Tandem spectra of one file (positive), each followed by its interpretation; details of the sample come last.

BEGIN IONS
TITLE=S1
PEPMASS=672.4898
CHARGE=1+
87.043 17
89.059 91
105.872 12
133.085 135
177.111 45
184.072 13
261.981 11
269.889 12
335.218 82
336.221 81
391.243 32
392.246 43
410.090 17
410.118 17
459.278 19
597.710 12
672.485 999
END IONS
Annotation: Ion formula probably C33H70NO12+. This spectrum alone may not be enough to confirm it. Retention time: 490 s. Energy setting: 27.
Peak formulas, by exact mass: 87.043 C4H7O2+; 89.059 C4H9O2+; 133.085 C6H13O3+; 177.111 C8H17O4+; 459.278 C20H43O11+; 672.485 precursor

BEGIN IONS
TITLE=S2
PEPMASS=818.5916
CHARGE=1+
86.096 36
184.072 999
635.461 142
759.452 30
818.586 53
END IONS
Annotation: Probably PC 36:2;O2, C44H84NO10P, as [M+H]+. Retention time: 491 s. Energy setting: 27.
Peak formulas, by exact mass: 184.072 C5H15NO4P+; 635.461 C34H68O8P+ (C10H17NO2 lost); 818.586 precursor

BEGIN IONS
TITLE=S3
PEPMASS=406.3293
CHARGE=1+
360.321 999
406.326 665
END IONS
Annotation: Ion formula probably C23H45NNaO3+. This scan alone may not settle the call. Retention time: 491 s. Energy setting: 27.
Peak formulas, by exact mass: 360.321 C22H43NNaO+ (CH2O2 lost); 406.326 precursor
Candidates for C23H45NO3 [M+Na]+, with the chance of each: Serinolamide A, CCCCCCCCCCCCCC=CCCC(=O)N(C)C(CO)COC, p=0.11; 11-(dodecanoylamino)undecanoic acid, CCCCCCCCCCCC(=O)NCCCCCCCCCCC(=O)O, p=0.03; not listed, p=0.86

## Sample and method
Sample origin: Helicoverpa armigera
MS platform: Thermo Fusion Tribrid Orbitrap
Study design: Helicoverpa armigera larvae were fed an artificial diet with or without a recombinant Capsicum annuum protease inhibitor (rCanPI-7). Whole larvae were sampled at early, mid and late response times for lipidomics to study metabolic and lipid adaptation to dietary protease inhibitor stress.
Time: early response (0.5-6 h)
Treatment: artificial diet (control)
Method: positive mode
Material: whole larvae
Medium: artificial diet
Data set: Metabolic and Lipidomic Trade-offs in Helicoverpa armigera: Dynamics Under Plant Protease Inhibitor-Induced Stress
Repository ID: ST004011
